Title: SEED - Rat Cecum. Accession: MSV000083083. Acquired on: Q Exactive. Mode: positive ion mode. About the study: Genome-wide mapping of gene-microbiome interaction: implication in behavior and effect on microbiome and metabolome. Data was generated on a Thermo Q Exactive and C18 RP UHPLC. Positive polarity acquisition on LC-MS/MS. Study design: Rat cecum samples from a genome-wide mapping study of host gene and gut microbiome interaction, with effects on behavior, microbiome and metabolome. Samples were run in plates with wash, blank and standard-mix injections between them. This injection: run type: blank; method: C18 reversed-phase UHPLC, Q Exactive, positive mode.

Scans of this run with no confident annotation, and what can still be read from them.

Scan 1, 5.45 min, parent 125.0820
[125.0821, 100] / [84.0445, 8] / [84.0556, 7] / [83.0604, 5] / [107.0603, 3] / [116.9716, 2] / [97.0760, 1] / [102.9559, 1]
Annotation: Tentative composition C5H9N4+.

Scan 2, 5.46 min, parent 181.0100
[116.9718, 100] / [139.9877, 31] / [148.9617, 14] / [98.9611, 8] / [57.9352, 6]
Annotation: Likely inorganic or metal-containing ion. Estimated probability 0.80.

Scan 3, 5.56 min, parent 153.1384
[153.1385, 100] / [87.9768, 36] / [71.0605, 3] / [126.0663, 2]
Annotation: Tentative composition C9H17N2+. A better scan would help confirm this.

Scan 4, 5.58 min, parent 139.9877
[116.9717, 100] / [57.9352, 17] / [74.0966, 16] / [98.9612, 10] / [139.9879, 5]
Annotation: Likely inorganic or metal-containing ion. Estimated probability 0.80.

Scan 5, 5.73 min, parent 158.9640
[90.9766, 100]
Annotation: Likely inorganic or metal-containing ion. Estimated probability 0.80.

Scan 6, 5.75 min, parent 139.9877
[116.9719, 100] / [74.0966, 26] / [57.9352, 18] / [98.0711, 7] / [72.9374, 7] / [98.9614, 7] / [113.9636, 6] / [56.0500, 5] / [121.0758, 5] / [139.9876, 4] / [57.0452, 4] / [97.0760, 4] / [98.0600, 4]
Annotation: Probably not a sample metabolite as such: nickel adduct ion, NiC4H6N2+. Estimated probability 0.60.

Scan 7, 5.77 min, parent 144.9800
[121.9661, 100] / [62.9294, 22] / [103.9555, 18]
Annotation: Likely inorganic or metal-containing ion. A better scan would help confirm this. Estimated probability 0.78.

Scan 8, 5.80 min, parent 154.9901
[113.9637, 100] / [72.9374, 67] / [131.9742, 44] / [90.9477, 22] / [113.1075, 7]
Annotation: Likely inorganic or metal-containing ion. Estimated probability 0.80.

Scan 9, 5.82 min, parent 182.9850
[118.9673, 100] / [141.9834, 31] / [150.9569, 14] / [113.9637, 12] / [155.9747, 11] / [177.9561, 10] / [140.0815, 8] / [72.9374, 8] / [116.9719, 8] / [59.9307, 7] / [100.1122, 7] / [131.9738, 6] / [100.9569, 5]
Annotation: Likely inorganic or metal-containing ion. Estimated probability 0.80.

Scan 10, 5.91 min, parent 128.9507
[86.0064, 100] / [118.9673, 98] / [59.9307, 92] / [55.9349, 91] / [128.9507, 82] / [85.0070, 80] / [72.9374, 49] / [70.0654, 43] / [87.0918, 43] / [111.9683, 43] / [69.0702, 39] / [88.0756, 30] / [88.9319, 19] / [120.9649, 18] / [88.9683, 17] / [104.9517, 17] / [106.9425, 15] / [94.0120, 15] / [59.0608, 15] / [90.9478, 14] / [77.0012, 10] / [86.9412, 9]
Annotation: Likely inorganic or metal-containing ion. Estimated probability 0.80.

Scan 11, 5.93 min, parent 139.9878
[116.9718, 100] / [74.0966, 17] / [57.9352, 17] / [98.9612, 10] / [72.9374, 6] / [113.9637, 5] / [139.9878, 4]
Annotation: Probably not a sample metabolite as such: nickel adduct ion, NiC4H6N2+. Estimated probability 0.60.

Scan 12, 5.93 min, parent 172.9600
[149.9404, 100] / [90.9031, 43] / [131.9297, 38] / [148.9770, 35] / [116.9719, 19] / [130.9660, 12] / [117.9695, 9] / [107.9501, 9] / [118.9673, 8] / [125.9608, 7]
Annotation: Likely inorganic or metal-containing ion. Estimated probability 0.80.

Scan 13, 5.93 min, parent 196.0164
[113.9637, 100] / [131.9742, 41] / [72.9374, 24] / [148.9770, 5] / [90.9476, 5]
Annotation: Likely inorganic or metal-containing ion. Estimated probability 0.80.

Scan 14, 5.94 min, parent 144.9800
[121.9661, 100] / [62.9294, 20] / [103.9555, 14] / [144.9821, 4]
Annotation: Likely inorganic or metal-containing ion. A better scan would help confirm this. Estimated probability 0.78.

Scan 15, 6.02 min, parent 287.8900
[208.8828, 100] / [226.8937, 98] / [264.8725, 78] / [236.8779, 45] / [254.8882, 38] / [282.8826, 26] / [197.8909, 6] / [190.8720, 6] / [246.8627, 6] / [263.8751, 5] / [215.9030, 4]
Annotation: Likely inorganic or metal-containing ion. Estimated probability 0.80.
